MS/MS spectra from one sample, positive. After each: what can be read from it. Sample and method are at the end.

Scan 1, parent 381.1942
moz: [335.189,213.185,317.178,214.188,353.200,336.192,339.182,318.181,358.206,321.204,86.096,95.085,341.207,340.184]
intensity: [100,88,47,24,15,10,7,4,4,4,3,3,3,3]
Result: Formula candidates: C18H29N4O3S+ (score 0.14, explains 72%); C19H30N2O4P+ (score 0.09, explains 73%). Mass differences fit CO to 353.200, CH2O2 to 335.189, CH2O2 + H2O to 317.178. Retention 374 s.

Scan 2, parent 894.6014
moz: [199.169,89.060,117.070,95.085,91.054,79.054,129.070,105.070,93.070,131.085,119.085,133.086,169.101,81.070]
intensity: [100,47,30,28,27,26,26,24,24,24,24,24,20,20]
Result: Low-mass fragments fit 169.101 C13H13+, 131.085 C10H11+, 129.070 C10H9+, 119.085 C9H11+, 117.070 C9H9+, 105.070 C8H9+, 95.085 C7H11+, 93.070 C7H9+, 91.054 C7H7+, 89.060 C4H9O2+, 81.070 C6H9+, 79.054 C6H7+. Retention 356 s.

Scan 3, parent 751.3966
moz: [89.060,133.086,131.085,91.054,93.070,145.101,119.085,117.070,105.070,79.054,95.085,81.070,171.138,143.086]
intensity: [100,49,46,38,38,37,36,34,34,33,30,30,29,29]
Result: Formula candidates: C32H63O19+ (score 0.21, explains 100%). Low-mass fragments fit 171.138 C10H19O2+, 145.101 C11H13+, 143.086 C11H11+, 131.085 C10H11+, 119.085 C9H11+, 117.070 C9H9+, 105.070 C8H9+, 95.085 C7H11+, 93.070 C7H9+, 91.054 C7H7+, 89.060 C4H9O2+, 81.070 C6H9+, 79.054 C6H7+. Retention 358 s.

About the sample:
Organism or sample type: Homo sapiens
Instrument: Q Exactive
Study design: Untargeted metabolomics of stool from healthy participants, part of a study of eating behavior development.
Material: stool
Clinical group: healthy
Extract: ethanol-water (9:1)
Method: C18 RP-UHPLC, Q Exactive, positive mode
Project: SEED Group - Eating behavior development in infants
